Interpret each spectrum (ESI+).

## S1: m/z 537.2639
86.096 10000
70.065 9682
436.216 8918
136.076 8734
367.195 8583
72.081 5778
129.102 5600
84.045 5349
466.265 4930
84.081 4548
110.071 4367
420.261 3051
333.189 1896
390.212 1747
Low-mass fragments fit 136.076 C8H10NO+, 110.071 C5H8N3+, 86.096 C5H12N+, 84.081 C5H10N+, 84.045 C4H6NO+, 72.081 C4H10N+, 70.065 C4H8N+. Commonly read as 136.076 (tyrosine immonium), 110.071 (histidine immonium), 86.096 (leucine or isoleucine immonium), though other structures fit. RT 1.8 min.

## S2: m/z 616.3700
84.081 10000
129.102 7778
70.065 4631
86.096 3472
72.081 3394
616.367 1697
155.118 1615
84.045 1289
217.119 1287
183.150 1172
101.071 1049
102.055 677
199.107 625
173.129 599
Ion formula probably C27H50N7O9+. Estimated probability 0.59. RT 1.8 min.
Assigned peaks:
- m/z 70.065 C4H8N+
- m/z 72.081 C4H10N+
- m/z 84.045 C4H6NO+
- m/z 84.081 C5H10N+
- m/z 86.096 C5H12N+
- m/z 101.071 C4H9N2O+
- m/z 102.055 C4H8NO2+
- m/z 155.118 C8H15N2O+
- m/z 173.129 C8H17N2O2+
- m/z 183.150 C10H19N2O+
- m/z 199.107 C9H15N2O3+
- m/z 616.367 C27H50N7O9+ (precursor)

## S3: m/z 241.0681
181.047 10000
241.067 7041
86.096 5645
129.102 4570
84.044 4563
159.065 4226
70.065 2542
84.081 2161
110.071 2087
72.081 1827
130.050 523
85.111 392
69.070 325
Precursor loses C2H4O2 to 181.047. Low-mass fragments fit 159.065 C7H11O4+, 130.050 C5H8NO3+, 110.071 C5H8N3+, 84.044 C4H6NO+, 70.065 C4H8N+. Commonly read as 110.071 (histidine immonium), 84.044 (glutamate or glutamine fragment), 70.065 (proline immonium), though other structures fit. RT 1.8 min.

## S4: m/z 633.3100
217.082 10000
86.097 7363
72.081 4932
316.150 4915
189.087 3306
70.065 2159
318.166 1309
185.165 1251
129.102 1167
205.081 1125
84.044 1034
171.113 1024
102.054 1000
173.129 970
Ion formula probably C26H45N6O12+. Estimated probability 0.67. RT 1.8 min.
Assigned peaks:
- m/z 70.065 C4H8N+
- m/z 72.081 C4H10N+
- m/z 84.044 C4H6NO+
- m/z 86.097 C5H12N+
- m/z 102.054 C4H8NO2+
- m/z 171.113 C8H15N2O2+
- m/z 173.129 C8H17N2O2+
- m/z 185.165 C10H21N2O+
- m/z 189.087 C7H13N2O4+
- m/z 205.081 C7H13N2O5+
- m/z 217.082 C8H13N2O5+
- m/z 316.150 C13H22N3O6+
- m/z 318.166 C13H24N3O6+

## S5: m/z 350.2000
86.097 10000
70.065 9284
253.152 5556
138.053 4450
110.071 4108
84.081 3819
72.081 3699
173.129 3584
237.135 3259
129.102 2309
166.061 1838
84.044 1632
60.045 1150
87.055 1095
Low-mass fragments fit 110.071 C5H8N3+, 87.055 C3H7N2O+, 86.097 C5H12N+, 84.081 C5H10N+, 84.044 C4H6NO+, 72.081 C4H10N+, 70.065 C4H8N+, 60.045 C2H6NO+. Commonly read as 110.071 (histidine immonium), 86.097 (leucine or isoleucine immonium), 84.081 (lysine or pipecolate immonium), though other structures fit. RT 1.9 min.

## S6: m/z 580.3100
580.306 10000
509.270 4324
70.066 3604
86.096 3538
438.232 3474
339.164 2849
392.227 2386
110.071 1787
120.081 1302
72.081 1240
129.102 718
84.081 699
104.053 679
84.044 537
Low-mass fragments fit 120.081 C8H10N+, 110.071 C5H8N3+, 86.096 C5H12N+, 84.081 C5H10N+, 84.044 C4H6NO+, 72.081 C4H10N+, 70.066 C4H8N+. Commonly read as 120.081 (phenylalanine immonium), 110.071 (histidine immonium), 86.096 (leucine or isoleucine immonium), though other structures fit. RT 1.9 min.

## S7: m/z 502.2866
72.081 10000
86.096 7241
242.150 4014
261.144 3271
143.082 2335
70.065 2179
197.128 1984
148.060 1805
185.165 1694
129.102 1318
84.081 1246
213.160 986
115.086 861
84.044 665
Ion formula probably C22H40N5O8+. Estimated probability 0.66. RT 1.9 min.
Assigned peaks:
- m/z 70.065 C4H8N+
- m/z 72.081 C4H10N+
- m/z 84.044 C4H6NO+
- m/z 84.081 C5H10N+
- m/z 86.096 C5H12N+
- m/z 115.086 C5H11N2O+
- m/z 143.082 C6H11N2O2+
- m/z 148.060 C5H10NO4+
- m/z 185.165 C10H21N2O+
- m/z 197.128 C10H17N2O2+
- m/z 213.160 C11H21N2O2+
- m/z 242.150 C11H20N3O3+
- m/z 261.144 C11H21N2O5+

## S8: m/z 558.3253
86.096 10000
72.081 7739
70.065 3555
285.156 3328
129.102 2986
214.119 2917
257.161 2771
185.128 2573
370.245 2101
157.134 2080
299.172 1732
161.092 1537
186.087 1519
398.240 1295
Low-mass fragments fit 161.092 C6H13N2O3+, 157.134 C8H17N2O+, 86.096 C5H12N+, 72.081 C4H10N+, 70.065 C4H8N+. Commonly read as 86.096 (leucine or isoleucine immonium), 70.065 (proline immonium), though other structures fit. RT 1.9 min.

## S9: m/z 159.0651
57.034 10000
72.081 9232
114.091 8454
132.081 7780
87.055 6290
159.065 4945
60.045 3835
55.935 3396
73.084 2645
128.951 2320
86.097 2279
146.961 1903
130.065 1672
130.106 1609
Low-mass fragments fit 87.055 C3H7N2O+, 57.034 C3H5O+. RT 1.9 min.

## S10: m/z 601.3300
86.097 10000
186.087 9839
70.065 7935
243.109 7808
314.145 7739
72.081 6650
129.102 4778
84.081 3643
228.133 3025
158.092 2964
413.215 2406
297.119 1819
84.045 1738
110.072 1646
Low-mass fragments fit 158.092 C6H12N3O2+, 86.097 C5H12N+, 84.081 C5H10N+, 84.045 C4H6NO+, 72.081 C4H10N+, 70.065 C4H8N+. Commonly read as 86.097 (leucine or isoleucine immonium), 84.081 (lysine or pipecolate immonium), 84.045 (glutamate or glutamine fragment), though other structures fit. RT 1.9 min.

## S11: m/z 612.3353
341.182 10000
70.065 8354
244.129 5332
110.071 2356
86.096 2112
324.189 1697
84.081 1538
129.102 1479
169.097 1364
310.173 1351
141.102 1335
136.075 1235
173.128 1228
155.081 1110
Ion formula probably C27H46N7O9+. Likely class: Polypeptides. Estimated probability 0.85. RT 1.9 min.
Assigned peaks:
- m/z 70.065 C4H8N+
- m/z 84.081 C5H10N+
- m/z 86.096 C5H12N+
- m/z 110.071 C5H8N3+
- m/z 136.075 C8H10NO+
- m/z 141.102 C7H13N2O+
- m/z 155.081 C7H11N2O2+
- m/z 169.097 C8H13N2O2+
- m/z 173.128 C8H17N2O2+
- m/z 244.129 C10H18N3O4+

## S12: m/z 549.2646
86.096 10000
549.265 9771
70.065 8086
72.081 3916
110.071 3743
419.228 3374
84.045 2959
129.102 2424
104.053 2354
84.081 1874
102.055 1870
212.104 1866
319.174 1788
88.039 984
Tentative formulas, best first: C27H42N4O4PS+ (score 0.33, explains 100%). Low-mass fragments fit 110.071 C5H8N3+, 102.055 C4H8NO2+, 88.039 C3H6NO2+, 86.096 C5H12N+, 84.081 C5H10N+, 84.045 C4H6NO+, 72.081 C4H10N+, 70.065 C4H8N+. Commonly read as 110.071 (histidine immonium), 86.096 (leucine or isoleucine immonium), 84.081 (lysine or pipecolate immonium), though other structures fit. RT 1.9 min.

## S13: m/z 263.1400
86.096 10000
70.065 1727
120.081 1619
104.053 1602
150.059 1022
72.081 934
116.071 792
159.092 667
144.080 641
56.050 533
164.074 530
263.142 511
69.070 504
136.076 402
Ion formula probably C14H19N2O3+. May be an in-source fragment. Estimated probability 0.89. RT 1.9 min.
Assigned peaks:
- m/z 56.050 C3H6N+
- m/z 69.070 C5H9+ loss of C9H10N2O3
- m/z 70.065 C4H8N+ loss of C10H11NO3
- m/z 72.081 C4H10N+ loss of C10H9NO3
- m/z 86.096 C5H12N+ loss of C9H7NO3
- m/z 116.071 C5H10NO2+ loss of C9H9NO
- m/z 120.081 C8H10N+ loss of C6H9NO3
- m/z 136.076 C8H10NO+ loss of C6H9NO2
- m/z 144.080 C10H10N+ loss of C4H9NO3
- m/z 159.092 C10H11N2+ loss of C4H8O3
- m/z 263.142 C14H19N2O3+ (precursor)

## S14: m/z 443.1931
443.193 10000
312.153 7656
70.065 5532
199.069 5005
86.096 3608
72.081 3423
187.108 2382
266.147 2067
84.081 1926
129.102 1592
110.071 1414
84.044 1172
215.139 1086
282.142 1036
Ion formula probably C17H32N4NaO6S+. Another ion of the same compound would help confirm this. Estimated probability 0.65. RT 1.9 min.
Assigned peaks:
- m/z 70.065 C4H8N+
- m/z 72.081 C4H10N+
- m/z 84.044 C4H6NO+
- m/z 84.081 C5H10N+
- m/z 86.096 C5H12N+
- m/z 110.071 C5H8N3+
- m/z 187.108 C8H15N2O3+
- m/z 199.069 C6H12N2NaO4+
- m/z 215.139 C10H19N2O3+
- m/z 266.147 C11H21N3NaO3+ loss of C6H11NO3S
- m/z 282.142 C11H21N3NaO4+ loss of C6H11NO2S
- m/z 312.153 C12H23N3NaO5+ loss of C5H9NOS
- m/z 443.193 C17H32N4NaO6S+ (precursor)

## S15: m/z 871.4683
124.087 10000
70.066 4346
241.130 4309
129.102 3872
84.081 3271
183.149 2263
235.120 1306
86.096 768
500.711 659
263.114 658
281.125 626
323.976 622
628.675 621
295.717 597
Low-mass fragments fit 86.096 C5H12N+, 84.081 C5H10N+, 70.066 C4H8N+. Commonly read as 84.081 (lysine or pipecolate immonium), 70.066 (proline immonium), though other structures fit. RT 1.9 min.

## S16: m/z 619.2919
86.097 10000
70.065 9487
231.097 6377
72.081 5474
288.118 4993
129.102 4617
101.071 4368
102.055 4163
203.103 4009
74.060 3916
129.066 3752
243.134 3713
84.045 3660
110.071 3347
Low-mass fragments fit 129.066 C5H9N2O2+, 110.071 C5H8N3+, 102.055 C4H8NO2+, 101.071 C4H9N2O+, 86.097 C5H12N+, 84.045 C4H6NO+, 74.060 C3H8NO+, 72.081 C4H10N+, 70.065 C4H8N+. Commonly read as 110.071 (histidine immonium), 86.097 (leucine or isoleucine immonium), 84.045 (glutamate or glutamine fragment), though other structures fit. RT 1.9 min.

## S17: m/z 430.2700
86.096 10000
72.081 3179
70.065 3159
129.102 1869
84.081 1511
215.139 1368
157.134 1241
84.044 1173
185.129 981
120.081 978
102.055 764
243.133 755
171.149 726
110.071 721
Tentative formulas, best first: C24H36N3O4+ (score 0.49, explains 100%). Low-mass fragments fit 171.149 C9H19N2O+, 157.134 C8H17N2O+, 120.081 C8H10N+, 110.071 C5H8N3+, 102.055 C4H8NO2+, 86.096 C5H12N+, 84.081 C5H10N+, 84.044 C4H6NO+, 72.081 C4H10N+, 70.065 C4H8N+. Commonly read as 86.096 (leucine or isoleucine immonium), 84.081 (lysine or pipecolate immonium), 70.065 (proline immonium), though other structures fit. RT 1.9 min.

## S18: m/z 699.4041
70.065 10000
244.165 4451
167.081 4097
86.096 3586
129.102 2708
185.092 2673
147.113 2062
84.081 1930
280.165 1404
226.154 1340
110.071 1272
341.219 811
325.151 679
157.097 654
Ion formula probably C31H55N8O10+. Estimated probability 0.72. RT 1.9 min.
Assigned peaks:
- m/z 70.065 C4H8N+
- m/z 84.081 C5H10N+
- m/z 86.096 C5H12N+
- m/z 110.071 C5H8N3+
- m/z 147.113 C6H15N2O2+
- m/z 157.097 C7H13N2O2+
- m/z 167.081 C8H11N2O2+
- m/z 185.092 C8H13N2O3+
- m/z 226.154 C11H20N3O2+
- m/z 244.165 C11H22N3O3+
- m/z 280.165 C14H22N3O3+

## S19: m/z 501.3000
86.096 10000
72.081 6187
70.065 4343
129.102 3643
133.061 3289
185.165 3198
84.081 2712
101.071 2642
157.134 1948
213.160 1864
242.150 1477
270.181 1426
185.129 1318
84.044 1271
C22H41N6O7+; most likely C22H40N6O7 as [M+H]+. No structure assigned. A better scan would help confirm this. Estimated probability 0.78. RT 1.9 min.
Chance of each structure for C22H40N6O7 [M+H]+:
- CCC(C)C(NC(=O)C(C)N)C(=O)NC(CCC(N)=O)C(=O)NC(C)C(=O)NC(C(=O)O)C(C)C: 0.12
- CC(C)CC(NC(=O)C(C)N)C(=O)NC(CCC(N)=O)C(=O)NC(C)C(=O)NC(C(=O)O)C(C)C (in silico): 0.04
- other: 0.84
Assigned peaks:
- m/z 70.065 C4H8N+
- m/z 72.081 C4H10N+
- m/z 84.044 C4H6NO+
- m/z 84.081 C5H10N+
- m/z 86.096 C5H12N+
- m/z 101.071 C4H9N2O+
- m/z 133.061 C4H9N2O3+
- m/z 157.134 C8H17N2O+
- m/z 185.129 C9H17N2O2+
- m/z 185.165 C10H21N2O+
- m/z 213.160 C11H21N2O2+
- m/z 242.150 C11H20N3O3+
- m/z 270.181 C13H24N3O3+

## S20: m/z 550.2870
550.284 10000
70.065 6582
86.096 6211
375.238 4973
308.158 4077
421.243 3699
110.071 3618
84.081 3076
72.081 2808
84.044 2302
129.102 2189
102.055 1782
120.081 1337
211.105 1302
Tentative formulas, best first: C26H40N5O8+ (score 0.13, explains 96%). Low-mass fragments fit 120.081 C8H10N+, 110.071 C5H8N3+, 102.055 C4H8NO2+, 86.096 C5H12N+, 84.081 C5H10N+, 84.044 C4H6NO+, 72.081 C4H10N+, 70.065 C4H8N+. Commonly read as 120.081 (phenylalanine immonium), 110.071 (histidine immonium), 86.096 (leucine or isoleucine immonium), though other structures fit. RT 2.0 min.

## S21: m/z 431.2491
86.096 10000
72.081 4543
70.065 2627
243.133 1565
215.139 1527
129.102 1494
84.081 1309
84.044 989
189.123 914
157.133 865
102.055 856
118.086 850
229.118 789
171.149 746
Tentatively CCC(C)C(N)C(=O)NC(C)C(=O)NC(C(=O)NC(CCC(=O)O)C(=O)O)C(C)C or a related isomer (C19H34N4O7, [M+H]+). Estimated probability 0.51. RT 2.0 min.
Assigned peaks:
- m/z 70.065 C4H8N+
- m/z 72.081 C4H10N+
- m/z 84.044 C4H6NO+
- m/z 84.081 C5H10N+
- m/z 86.096 C5H12N+
- m/z 102.055 C4H8NO2+
- m/z 118.086 C5H12NO2+
- m/z 157.133 C8H17N2O+
- m/z 171.149 C9H19N2O+
- m/z 189.123 C8H17N2O3+
- m/z 215.139 C10H19N2O3+
- m/z 229.118 C10H17N2O4+
- m/z 243.133 C11H19N2O4+ loss of C8H16N2O3

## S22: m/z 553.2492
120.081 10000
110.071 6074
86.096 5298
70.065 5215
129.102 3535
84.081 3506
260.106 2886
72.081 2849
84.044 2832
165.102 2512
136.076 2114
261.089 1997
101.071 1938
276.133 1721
Low-mass fragments fit 165.102 C9H13N2O+, 136.076 C8H10NO+, 120.081 C8H10N+, 110.071 C5H8N3+, 101.071 C4H9N2O+, 86.096 C5H12N+, 84.081 C5H10N+, 84.044 C4H6NO+, 72.081 C4H10N+, 70.065 C4H8N+. Commonly read as 136.076 (tyrosine immonium), 120.081 (phenylalanine immonium), 110.071 (histidine immonium), though other structures fit. RT 2.0 min.

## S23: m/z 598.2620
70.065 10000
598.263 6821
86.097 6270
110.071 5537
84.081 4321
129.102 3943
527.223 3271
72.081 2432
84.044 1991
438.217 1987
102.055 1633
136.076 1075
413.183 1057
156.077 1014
Low-mass fragments fit 156.077 C6H10N3O2+, 136.076 C8H10NO+, 110.071 C5H8N3+, 102.055 C4H8NO2+, 86.097 C5H12N+, 84.081 C5H10N+, 84.044 C4H6NO+, 72.081 C4H10N+, 70.065 C4H8N+. Commonly read as 110.071 (histidine immonium), 86.097 (leucine or isoleucine immonium), 84.081 (lysine or pipecolate immonium), though other structures fit. RT 2.0 min.

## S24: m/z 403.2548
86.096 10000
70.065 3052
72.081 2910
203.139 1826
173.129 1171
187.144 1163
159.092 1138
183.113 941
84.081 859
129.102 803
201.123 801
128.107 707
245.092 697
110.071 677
C18H35N4O6+; most likely C18H34N4O6 as [M+H]+. No structure assigned. Estimated probability 0.87. RT 2.0 min.
Assigned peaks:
- m/z 70.065 C4H8N+
- m/z 72.081 C4H10N+
- m/z 84.081 C5H10N+
- m/z 86.096 C5H12N+
- m/z 110.071 C5H8N3+
- m/z 128.107 C7H14NO+
- m/z 159.092 C10H11N2+
- m/z 173.129 C8H17N2O2+
- m/z 183.113 C9H15N2O2+
- m/z 187.144 C9H19N2O2+
- m/z 201.123 C9H17N2O3+
- m/z 203.139 C9H19N2O3+

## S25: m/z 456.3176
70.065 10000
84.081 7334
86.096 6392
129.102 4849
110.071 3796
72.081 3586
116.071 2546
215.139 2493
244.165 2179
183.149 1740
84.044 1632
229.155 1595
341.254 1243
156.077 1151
C22H42N5O5+; most likely C22H41N5O5 as [M+H]+. No structure assigned. Estimated probability 0.90. RT 2.0 min.
Chance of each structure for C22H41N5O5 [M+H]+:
- CC(C)CC(NC(=O)C(NC(=O)C(N)CCCCN)C(C)C)C(=O)N1CCCC1C(=O)O (in silico): 0.07
- CCC(C)C(NC(=O)C(NC(=O)C(N)CCCCN)C(C)C)C(=O)N1CCCC1C(=O)O (in silico): 0.06
- other: 0.87
Assigned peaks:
- m/z 70.065 C4H8N+
- m/z 72.081 C4H10N+
- m/z 84.044 C4H6NO+
- m/z 84.081 C5H10N+
- m/z 86.096 C5H12N+
- m/z 110.071 C5H8N3+
- m/z 116.071 C5H10NO2+
- m/z 156.077 C6H10N3O2+
- m/z 183.149 C10H19N2O+
- m/z 215.139 C10H19N2O3+
- m/z 229.155 C11H21N2O3+
- m/z 244.165 C11H22N3O3+
- m/z 341.254 C17H33N4O3+ loss of C5H9NO2

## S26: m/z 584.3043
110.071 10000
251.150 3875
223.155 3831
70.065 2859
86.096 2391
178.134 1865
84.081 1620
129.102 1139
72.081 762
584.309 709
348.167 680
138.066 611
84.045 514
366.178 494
Ion formula probably C25H42N7O9+. Estimated probability 0.65. RT 2.0 min.
Assigned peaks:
- m/z 70.065 C4H8N+
- m/z 72.081 C4H10N+
- m/z 84.045 C4H6NO+
- m/z 84.081 C5H10N+
- m/z 86.096 C5H12N+
- m/z 110.071 C5H8N3+
- m/z 138.066 C6H8N3O+
- m/z 178.134 C10H16N3+
- m/z 223.155 C11H19N4O+
- m/z 251.150 C12H19N4O2+
- m/z 366.178 C16H24N5O5+
- m/z 584.309 C25H42N7O9+ (precursor)

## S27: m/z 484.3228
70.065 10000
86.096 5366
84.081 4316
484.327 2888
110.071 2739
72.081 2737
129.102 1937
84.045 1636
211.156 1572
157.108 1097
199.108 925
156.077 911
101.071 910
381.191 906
C22H42N7O5+; most likely C22H41N7O5 as [M+H]+. No structure assigned. Estimated probability 0.79. RT 2.0 min.
Assigned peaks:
- m/z 70.065 C4H8N+
- m/z 72.081 C4H10N+
- m/z 84.045 C4H6NO+
- m/z 84.081 C5H10N+
- m/z 86.096 C5H12N+
- m/z 101.071 C4H9N2O+
- m/z 110.071 C5H8N3+
- m/z 156.077 C6H10N3O2+
- m/z 157.108 C6H13N4O+
- m/z 199.108 C9H15N2O3+
- m/z 484.327 C22H42N7O5+ (precursor)

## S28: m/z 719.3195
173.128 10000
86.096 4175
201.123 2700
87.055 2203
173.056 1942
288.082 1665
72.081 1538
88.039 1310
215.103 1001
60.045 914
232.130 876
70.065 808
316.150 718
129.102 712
Ion formula probably C28H47N8O14+. Estimated probability 0.69. RT 2.0 min.
Assigned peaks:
- m/z 60.045 C2H6NO+
- m/z 70.065 C4H8N+
- m/z 72.081 C4H10N+
- m/z 86.096 C5H12N+
- m/z 87.055 C3H7N2O+
- m/z 88.039 C3H6NO2+
- m/z 173.056 C6H9N2O4+
- m/z 173.128 C8H17N2O2+
- m/z 201.123 C9H17N2O3+

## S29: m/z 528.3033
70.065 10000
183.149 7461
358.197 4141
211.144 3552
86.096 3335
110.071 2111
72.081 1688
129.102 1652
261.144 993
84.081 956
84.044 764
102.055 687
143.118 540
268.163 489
Ion formula probably C24H42N5O8+. Estimated probability 0.70. RT 2.0 min.
Assigned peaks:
- m/z 70.065 C4H8N+
- m/z 72.081 C4H10N+
- m/z 84.044 C4H6NO+
- m/z 84.081 C5H10N+
- m/z 86.096 C5H12N+
- m/z 102.055 C4H8NO2+
- m/z 110.071 C5H8N3+
- m/z 143.118 C7H15N2O+
- m/z 183.149 C10H19N2O+
- m/z 211.144 C11H19N2O2+
- m/z 261.144 C11H21N2O5+
- m/z 358.197 C16H28N3O6+ loss of C8H14N2O2

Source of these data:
Organism: Mus musculus
Instrument: Q Exactive
Method: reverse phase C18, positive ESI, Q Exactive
Extract: methanol-water (1:1)
Material: duodenum
Study: ABX 3D Mouse Plates 1-16
MassIVE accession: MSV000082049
